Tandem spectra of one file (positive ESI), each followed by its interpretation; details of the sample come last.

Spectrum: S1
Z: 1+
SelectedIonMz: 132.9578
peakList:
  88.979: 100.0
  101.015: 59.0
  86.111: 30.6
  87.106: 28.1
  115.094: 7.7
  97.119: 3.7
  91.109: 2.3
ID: Likely inorganic or metal-containing ion. A better scan would help confirm this. Estimated probability 0.71. It comes off at 8.4 min.

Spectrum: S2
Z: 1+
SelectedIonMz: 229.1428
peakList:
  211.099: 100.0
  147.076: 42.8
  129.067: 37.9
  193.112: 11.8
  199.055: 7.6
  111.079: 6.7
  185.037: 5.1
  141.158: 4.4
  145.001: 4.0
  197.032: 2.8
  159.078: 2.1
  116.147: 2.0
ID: Best ion formula, uncertain: C12H21O4+. A better scan would help confirm this. Much of the strong signal is not assigned to this ion. It comes off at 8.4 min.

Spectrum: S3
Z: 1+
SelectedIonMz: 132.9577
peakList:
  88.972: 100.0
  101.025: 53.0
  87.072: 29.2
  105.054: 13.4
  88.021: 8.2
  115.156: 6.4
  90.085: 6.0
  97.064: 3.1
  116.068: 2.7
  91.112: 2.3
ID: Likely inorganic or metal-containing ion. A better scan would help confirm this. Estimated probability 0.67. It comes off at 8.4 min.

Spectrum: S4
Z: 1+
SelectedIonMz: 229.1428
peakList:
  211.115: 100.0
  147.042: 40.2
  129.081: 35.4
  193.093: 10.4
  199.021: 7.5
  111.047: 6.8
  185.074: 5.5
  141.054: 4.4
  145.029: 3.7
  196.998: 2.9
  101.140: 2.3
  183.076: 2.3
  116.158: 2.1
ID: Composition C12H21O4+; not identified further. A better scan would help confirm this. Much of the strong signal is not assigned to this ion. It comes off at 8.4 min.

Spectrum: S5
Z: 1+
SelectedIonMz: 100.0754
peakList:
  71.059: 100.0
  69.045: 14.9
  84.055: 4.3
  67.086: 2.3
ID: Composition C5H10NO+; not identified further. A better scan would help confirm this. Much of the strong signal is not assigned to this ion. It comes off at 8.4 min.

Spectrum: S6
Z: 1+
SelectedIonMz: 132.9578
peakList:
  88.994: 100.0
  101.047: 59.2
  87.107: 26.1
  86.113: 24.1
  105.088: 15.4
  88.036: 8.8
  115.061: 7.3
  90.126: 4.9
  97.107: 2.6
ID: Likely inorganic or metal-containing ion. A better scan would help confirm this. Estimated probability 0.68. It comes off at 8.4 min.

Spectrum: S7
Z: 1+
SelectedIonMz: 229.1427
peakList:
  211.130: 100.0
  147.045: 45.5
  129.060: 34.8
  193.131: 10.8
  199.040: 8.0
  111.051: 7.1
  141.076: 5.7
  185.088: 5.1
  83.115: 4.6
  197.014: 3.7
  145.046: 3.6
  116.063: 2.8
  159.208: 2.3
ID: Best ion formula, uncertain: C12H21O4+. A better scan would help confirm this. It comes off at 8.5 min.

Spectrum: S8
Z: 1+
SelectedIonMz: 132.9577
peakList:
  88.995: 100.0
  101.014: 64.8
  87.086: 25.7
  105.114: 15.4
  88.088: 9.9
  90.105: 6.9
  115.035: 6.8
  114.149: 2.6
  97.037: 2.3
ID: Likely inorganic or metal-containing ion. A better scan would help confirm this. Estimated probability 0.70. It comes off at 8.5 min.

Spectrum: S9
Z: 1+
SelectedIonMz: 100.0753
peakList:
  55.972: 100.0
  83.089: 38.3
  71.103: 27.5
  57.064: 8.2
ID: Best ion formula, uncertain: C5H10NO+. A better scan would help confirm this. Much of the strong signal is not assigned to this ion. It comes off at 8.5 min.

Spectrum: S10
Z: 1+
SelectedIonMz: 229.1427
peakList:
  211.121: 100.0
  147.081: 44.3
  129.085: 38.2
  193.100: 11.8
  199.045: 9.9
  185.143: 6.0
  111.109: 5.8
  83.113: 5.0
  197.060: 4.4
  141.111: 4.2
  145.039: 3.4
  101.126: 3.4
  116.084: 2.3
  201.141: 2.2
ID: Best ion formula, uncertain: C12H21O4+. A better scan would help confirm this. Much of the strong signal is not assigned to this ion. It comes off at 8.5 min.

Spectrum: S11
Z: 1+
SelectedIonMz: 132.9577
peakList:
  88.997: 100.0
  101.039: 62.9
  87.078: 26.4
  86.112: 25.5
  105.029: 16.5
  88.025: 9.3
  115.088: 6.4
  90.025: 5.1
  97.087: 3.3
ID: Likely inorganic or metal-containing ion. A better scan would help confirm this. Estimated probability 0.72. It comes off at 8.5 min.

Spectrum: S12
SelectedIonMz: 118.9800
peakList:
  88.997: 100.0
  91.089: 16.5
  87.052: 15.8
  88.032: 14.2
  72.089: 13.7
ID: Likely inorganic or metal-containing ion. A better scan would help confirm this. Estimated probability 0.78. It comes off at 8.5 min.

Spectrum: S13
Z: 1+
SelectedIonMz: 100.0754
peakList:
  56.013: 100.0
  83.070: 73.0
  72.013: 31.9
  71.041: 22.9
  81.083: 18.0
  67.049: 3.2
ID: Best ion formula, uncertain: C5H10NO+. Much of the strong signal is not assigned to this ion. It comes off at 8.5 min.

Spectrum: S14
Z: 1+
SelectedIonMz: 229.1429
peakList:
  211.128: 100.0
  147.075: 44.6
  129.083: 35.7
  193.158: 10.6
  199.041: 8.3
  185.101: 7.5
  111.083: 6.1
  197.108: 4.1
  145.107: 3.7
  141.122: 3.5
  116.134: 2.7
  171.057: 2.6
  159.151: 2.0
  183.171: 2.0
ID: Best ion formula, uncertain: C12H21O4+. A better scan would help confirm this. Much of the strong signal is not assigned to this ion. It comes off at 8.5 min.

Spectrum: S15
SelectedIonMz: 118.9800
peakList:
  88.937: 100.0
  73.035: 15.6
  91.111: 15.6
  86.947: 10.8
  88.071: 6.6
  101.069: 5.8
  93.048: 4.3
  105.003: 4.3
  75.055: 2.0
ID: Likely inorganic or metal-containing ion. A better scan would help confirm this. Estimated probability 0.78. It comes off at 8.5 min.

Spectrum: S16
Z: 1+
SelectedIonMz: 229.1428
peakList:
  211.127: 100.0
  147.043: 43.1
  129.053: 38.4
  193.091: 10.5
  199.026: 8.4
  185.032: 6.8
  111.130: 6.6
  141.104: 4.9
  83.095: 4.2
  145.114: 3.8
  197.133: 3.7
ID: Best ion formula, uncertain: C12H21O4+. A better scan would help confirm this. Much of the strong signal is not assigned to this ion. It comes off at 8.5 min.

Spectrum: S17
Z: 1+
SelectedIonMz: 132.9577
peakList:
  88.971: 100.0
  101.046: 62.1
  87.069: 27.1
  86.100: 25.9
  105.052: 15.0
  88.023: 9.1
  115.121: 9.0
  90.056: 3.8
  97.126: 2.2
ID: Likely inorganic or metal-containing ion. A better scan would help confirm this. Estimated probability 0.74. It comes off at 8.5 min.

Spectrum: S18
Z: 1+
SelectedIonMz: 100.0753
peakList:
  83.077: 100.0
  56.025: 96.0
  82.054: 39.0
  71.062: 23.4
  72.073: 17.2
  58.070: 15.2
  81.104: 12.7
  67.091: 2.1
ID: Best ion formula, uncertain: C5H10NO+. A better scan would help confirm this. Much of the strong signal is not assigned to this ion. It comes off at 8.5 min.

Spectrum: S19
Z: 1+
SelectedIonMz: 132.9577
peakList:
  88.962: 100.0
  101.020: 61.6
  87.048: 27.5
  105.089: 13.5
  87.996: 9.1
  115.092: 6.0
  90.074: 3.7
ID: Likely inorganic or metal-containing ion. A better scan would help confirm this. Estimated probability 0.70. It comes off at 8.5 min.

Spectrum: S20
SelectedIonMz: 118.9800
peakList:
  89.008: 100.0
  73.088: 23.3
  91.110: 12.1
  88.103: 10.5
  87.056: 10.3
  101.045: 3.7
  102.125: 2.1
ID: Likely inorganic or metal-containing ion. A better scan would help confirm this. Estimated probability 0.78. It comes off at 8.5 min.

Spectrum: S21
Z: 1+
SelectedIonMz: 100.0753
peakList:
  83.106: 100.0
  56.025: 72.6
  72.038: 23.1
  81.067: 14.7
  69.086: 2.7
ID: Best ion formula, uncertain: C5H10NO+. A better scan would help confirm this. Much of the strong signal is not assigned to this ion. It comes off at 8.5 min.

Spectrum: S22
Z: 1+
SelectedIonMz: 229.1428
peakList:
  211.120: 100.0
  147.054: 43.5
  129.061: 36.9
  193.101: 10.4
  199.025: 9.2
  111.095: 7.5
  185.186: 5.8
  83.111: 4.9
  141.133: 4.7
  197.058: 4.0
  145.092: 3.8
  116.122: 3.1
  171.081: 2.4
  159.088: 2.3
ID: Best ion formula, uncertain: C12H21O4+. A better scan would help confirm this. Much of the strong signal is not assigned to this ion. It comes off at 8.5 min.

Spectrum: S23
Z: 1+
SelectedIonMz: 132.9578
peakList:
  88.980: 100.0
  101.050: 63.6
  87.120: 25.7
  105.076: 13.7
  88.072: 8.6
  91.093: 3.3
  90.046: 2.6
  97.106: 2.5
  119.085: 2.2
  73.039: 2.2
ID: Likely inorganic or metal-containing ion. A better scan would help confirm this. Estimated probability 0.68. It comes off at 8.6 min.

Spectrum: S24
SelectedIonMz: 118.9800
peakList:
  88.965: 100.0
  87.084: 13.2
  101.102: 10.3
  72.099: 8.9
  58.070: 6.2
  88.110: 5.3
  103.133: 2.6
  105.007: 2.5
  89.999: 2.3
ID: Likely inorganic or metal-containing ion. A better scan would help confirm this. Estimated probability 0.78. It comes off at 8.6 min.

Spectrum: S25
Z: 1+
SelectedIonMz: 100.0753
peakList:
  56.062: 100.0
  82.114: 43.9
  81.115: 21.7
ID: Best ion formula, uncertain: C5H10NO+. A better scan would help confirm this. Estimated probability 0.88. It comes off at 8.6 min.

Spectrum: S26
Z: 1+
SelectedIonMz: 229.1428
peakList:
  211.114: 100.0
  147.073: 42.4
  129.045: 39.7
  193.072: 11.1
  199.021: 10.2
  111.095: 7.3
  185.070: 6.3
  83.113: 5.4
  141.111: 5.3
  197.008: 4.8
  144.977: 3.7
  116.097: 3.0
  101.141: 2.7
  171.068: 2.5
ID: Best ion formula, uncertain: C12H21O4+. A better scan would help confirm this. Much of the strong signal is not assigned to this ion. It comes off at 8.6 min.

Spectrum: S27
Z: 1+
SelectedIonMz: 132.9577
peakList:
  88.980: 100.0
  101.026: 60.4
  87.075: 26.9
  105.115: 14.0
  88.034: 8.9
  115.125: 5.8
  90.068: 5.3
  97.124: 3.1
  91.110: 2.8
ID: Likely inorganic or metal-containing ion. A better scan would help confirm this. Estimated probability 0.68. It comes off at 8.6 min.

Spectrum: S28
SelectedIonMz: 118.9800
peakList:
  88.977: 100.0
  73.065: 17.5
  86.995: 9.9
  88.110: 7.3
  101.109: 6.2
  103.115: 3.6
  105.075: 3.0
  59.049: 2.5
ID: Likely inorganic or metal-containing ion. A better scan would help confirm this. Estimated probability 0.78. It comes off at 8.6 min.

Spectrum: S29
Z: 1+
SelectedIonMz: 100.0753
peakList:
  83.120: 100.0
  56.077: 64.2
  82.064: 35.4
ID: Best ion formula, uncertain: C5H10NO+. A better scan would help confirm this. Much of the strong signal is not assigned to this ion. It comes off at 8.6 min.

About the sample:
Organism: Homo sapiens
Instrument: LTQ Orbitrap Velos (Thermo Scientific)
Material: maternal plasma
Dataset: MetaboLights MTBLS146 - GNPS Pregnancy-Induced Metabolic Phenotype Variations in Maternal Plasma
